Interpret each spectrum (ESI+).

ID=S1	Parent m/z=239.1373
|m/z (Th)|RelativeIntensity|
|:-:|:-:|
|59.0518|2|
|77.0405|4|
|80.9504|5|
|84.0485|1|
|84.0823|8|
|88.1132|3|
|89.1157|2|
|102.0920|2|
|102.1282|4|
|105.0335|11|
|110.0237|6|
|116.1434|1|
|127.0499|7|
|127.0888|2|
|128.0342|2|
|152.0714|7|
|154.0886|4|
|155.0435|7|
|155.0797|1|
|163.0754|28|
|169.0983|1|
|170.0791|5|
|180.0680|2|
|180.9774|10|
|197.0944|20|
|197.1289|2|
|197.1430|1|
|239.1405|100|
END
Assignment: Small ions: 128.0342 C5H6NO3+, 127.0499 C5H7N2O2+, 116.1434 C7H18N+, 110.0237 C5H4NO2+, 102.1282 C6H16N+, 102.0920 C5H12NO+. tR 742 s.

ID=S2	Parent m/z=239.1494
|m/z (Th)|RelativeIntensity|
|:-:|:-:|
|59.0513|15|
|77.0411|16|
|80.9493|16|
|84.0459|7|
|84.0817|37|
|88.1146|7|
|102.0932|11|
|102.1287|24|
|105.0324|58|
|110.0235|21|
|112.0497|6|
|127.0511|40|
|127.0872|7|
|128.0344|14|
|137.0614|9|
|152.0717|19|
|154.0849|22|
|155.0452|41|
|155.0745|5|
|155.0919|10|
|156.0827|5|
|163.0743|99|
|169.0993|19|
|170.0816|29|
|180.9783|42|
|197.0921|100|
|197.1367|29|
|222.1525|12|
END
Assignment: Small ions: 155.0919 C6H11N4O+, 127.0872 C6H11N2O+, 112.0497 C4H6N3O+, 110.0235 C5H4NO2+, 102.1287 C6H16N+, 84.0817 C5H10N+. Commonly read as 84.0817 (lysine or pipecolate immonium), though other structures fit. tR 803 s.

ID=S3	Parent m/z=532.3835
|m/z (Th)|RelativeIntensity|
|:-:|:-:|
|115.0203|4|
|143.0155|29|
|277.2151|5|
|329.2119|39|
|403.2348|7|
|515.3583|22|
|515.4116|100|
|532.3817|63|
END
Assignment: Tentative composition C28H54NO8+. Some main peaks are unassigned, so the spectrum may be mixed. tR 963 s.

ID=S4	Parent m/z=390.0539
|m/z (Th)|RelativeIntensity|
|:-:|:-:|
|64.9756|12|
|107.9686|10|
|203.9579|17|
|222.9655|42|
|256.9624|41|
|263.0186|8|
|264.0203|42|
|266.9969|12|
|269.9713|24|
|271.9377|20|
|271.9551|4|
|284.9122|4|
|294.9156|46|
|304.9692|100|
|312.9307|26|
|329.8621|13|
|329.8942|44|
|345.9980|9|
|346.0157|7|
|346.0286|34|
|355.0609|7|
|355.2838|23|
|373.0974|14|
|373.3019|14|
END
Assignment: Reads as inorganic or metal-containing ion. tR 1037 s.

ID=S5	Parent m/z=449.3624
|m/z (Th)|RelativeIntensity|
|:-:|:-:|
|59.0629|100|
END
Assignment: Tentative composition C26H50NaO4+. Another ion of the same compound would help confirm this. tR 1054 s.

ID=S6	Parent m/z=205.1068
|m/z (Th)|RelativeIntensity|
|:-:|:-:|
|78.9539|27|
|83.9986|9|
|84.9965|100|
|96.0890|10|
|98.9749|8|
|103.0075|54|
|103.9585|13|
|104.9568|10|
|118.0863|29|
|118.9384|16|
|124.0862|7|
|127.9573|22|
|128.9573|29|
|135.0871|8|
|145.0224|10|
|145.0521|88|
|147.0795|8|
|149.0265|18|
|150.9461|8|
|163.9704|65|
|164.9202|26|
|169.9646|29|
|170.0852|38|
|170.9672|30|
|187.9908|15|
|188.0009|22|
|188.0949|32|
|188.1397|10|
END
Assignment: Small ions: 124.0862 C6H10N3+. tR 1067 s.

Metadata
Species named by the depositors: Homo sapiens
Study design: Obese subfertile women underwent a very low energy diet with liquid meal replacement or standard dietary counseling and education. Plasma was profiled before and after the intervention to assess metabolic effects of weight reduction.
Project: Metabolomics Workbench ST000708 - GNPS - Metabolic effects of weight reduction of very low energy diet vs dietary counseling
